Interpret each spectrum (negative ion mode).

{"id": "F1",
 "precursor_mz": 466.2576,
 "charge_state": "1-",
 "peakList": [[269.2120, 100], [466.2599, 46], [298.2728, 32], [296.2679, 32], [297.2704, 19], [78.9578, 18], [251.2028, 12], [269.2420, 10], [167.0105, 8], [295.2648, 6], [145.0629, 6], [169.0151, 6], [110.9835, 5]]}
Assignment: Probably PE 16:0, C21H42NO8P, as [M-H]-. The spectrum may be mixed. Retention 441 s. CE 40.
Annotated peaks: 78.9578 = O3P- | 167.0105 = C4H8O5P- | 269.2120 = C16H29O3- | 298.2728 = C18H36NO2- | 466.2599 = C21H41NO8P- (precursor)

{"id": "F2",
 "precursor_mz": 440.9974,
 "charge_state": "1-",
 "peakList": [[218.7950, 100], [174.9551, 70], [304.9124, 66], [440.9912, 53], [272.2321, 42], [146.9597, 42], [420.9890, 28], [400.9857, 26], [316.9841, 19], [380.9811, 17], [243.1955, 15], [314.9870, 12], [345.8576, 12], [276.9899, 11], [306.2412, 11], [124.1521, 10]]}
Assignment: Reads as inorganic or metal-containing ion. The spectrum may be mixed. Retention 441 s. CE 40.

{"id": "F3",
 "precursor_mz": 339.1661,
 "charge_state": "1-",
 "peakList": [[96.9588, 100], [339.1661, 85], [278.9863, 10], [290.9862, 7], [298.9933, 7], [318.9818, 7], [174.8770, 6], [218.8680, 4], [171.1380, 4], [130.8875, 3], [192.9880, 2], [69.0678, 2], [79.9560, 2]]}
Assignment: Likely formula C15H32O4S2 ([M-H]-, ion C15H31O4S2-). The spectrum may be mixed. Retention 441 s. CE 40.
Annotated peaks: 96.9588 = HO4S- | 171.1380 = C10H19O2- | 339.1661 = C15H31O4S2- (precursor)
Structure candidates for C15H32O4S2 [M-H]-, most likely first: CCCCCCCCCCCCSCCCOS(=O)(=O)O (in silico) 0.19 | something else 0.81

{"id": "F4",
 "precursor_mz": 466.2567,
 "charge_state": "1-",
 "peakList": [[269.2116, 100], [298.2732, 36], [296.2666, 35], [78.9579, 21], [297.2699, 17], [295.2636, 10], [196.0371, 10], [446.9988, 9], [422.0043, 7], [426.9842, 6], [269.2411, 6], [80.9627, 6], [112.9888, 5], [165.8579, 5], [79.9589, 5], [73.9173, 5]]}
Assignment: Probably PE 16:0, C21H42NO8P, as [M-H]-. The spectrum may be mixed. Retention 441 s. CE 40.
Annotated peaks: 78.9579 = O3P- | 196.0371 = C5H11NO5P- | 269.2116 = C16H29O3- | 295.2636 = C19H35O2- | 298.2732 = C18H36NO2-

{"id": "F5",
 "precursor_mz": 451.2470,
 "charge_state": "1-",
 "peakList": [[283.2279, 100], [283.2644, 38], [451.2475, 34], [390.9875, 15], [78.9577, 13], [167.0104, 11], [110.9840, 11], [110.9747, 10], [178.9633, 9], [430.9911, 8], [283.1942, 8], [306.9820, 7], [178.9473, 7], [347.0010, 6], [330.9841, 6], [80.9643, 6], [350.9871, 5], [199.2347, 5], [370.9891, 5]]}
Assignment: Likely formula C21H41O8P ([M-H]-, ion C21H40O8P-). The spectrum may be mixed. Retention 441 s. CE 40.
Annotated peaks: 78.9577 = O3P- | 110.9840 = CH4O4P- | 167.0104 = C4H8O5P- | 283.2279 = C17H31O3- | 451.2475 = C21H40O8P- (precursor)

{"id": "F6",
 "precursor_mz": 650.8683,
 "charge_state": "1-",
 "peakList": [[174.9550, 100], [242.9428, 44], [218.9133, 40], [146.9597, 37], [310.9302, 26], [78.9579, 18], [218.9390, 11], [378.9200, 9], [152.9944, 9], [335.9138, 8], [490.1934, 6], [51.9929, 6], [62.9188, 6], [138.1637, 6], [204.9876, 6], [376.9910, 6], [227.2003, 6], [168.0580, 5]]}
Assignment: Reads as inorganic or metal-containing ion. Retention 441 s. CE 40.

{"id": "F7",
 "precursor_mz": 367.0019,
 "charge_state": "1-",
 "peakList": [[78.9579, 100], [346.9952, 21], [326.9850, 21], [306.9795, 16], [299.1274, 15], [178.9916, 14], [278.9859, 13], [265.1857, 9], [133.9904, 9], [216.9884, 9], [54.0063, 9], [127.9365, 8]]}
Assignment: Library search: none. No confident formula. The spectrum may be mixed. Retention 442 s. CE 40.

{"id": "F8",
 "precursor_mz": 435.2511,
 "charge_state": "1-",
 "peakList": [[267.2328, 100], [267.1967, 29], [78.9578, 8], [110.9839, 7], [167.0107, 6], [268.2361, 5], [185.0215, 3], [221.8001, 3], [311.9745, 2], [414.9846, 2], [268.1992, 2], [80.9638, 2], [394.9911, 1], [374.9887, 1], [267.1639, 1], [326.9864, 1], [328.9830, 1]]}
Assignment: Probably LPA 18:1, C21H41O7P, as [M-H]-. This scan alone may not settle the call. Retention 442 s. CE 40.
Annotated peaks: 78.9578 = O3P- | 110.9839 = CH4O4P- | 167.0107 = C4H8O5P- | 267.2328 = C17H31O2-

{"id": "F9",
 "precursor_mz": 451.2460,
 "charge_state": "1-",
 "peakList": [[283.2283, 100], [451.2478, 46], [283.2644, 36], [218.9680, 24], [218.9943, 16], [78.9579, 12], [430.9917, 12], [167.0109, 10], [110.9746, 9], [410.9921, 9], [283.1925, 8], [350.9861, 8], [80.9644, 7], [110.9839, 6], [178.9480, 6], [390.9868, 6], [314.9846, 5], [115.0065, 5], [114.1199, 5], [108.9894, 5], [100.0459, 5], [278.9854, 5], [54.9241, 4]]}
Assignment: Likely formula C21H41O8P ([M-H]-, ion C21H40O8P-). The spectrum may be mixed. Retention 442 s. CE 40.

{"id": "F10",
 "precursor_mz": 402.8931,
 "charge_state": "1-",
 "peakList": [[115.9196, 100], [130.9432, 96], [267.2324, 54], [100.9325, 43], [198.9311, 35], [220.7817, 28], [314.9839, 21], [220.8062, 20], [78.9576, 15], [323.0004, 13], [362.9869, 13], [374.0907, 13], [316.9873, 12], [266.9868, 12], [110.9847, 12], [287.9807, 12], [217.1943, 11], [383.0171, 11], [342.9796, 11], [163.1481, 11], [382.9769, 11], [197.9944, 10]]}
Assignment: Reads as inorganic or metal-containing ion. The spectrum may be mixed. Retention 442 s. CE 40.

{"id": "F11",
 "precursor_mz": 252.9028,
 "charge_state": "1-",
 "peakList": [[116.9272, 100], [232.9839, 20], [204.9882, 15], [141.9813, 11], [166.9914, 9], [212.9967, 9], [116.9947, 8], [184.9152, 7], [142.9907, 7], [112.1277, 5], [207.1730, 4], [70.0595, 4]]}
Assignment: Reads as inorganic or metal-containing ion. The spectrum may be mixed. Retention 442 s. CE 40.

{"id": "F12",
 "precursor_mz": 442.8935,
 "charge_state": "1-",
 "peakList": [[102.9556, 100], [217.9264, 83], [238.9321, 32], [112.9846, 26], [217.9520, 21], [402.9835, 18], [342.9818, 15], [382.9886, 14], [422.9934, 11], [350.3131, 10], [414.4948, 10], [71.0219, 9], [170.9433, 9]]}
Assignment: Reads as inorganic or metal-containing ion. The spectrum may be mixed. Retention 443 s. CE 40.

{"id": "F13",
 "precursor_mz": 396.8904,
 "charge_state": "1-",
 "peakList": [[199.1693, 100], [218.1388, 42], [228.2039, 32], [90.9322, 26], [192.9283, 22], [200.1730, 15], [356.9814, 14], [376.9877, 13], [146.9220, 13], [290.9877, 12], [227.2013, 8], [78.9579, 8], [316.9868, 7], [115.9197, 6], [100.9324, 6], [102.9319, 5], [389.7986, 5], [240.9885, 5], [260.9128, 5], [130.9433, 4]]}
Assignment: Reads as inorganic or metal-containing ion. This scan alone may not settle the call. The spectrum may be mixed. Retention 443 s. CE 40.

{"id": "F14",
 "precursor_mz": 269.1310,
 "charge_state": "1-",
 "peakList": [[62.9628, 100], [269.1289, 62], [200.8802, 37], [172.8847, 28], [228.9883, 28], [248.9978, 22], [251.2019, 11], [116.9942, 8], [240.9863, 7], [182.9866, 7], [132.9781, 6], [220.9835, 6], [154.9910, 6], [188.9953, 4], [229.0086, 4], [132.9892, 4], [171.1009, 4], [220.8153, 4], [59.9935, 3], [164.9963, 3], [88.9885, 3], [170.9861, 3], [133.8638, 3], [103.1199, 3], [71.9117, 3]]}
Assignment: Tentative composition C14H22O3P-. The spectrum may be mixed. Retention 443 s. CE 40.

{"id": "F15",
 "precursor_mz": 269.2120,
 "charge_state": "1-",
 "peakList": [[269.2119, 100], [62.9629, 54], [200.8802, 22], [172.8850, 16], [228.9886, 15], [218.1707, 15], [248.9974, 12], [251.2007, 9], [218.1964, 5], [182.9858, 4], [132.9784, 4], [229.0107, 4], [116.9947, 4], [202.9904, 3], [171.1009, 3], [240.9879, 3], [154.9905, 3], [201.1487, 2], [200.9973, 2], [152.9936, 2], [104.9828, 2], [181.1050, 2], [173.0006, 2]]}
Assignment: The ion is C16H29O3-. This scan alone may not settle the call. The spectrum may be mixed. Retention 443 s. CE 40.

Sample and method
Species: Edwardsiella tarda
MS platform: Agilent 6470A
Sample: material: Bacterial cells; time: 5 h; medium: M9 minimal medium; strain: ATCC 15947; treatment: control (no arginine); chromatography: Normal phase; Agilent ZORBAX Eclipse Plus C18 (100 x 2.1 mm, 3.5 µm)
Data set: Impact of Exogenous Arginine Addition on the Bacterial Metabolome
Accession: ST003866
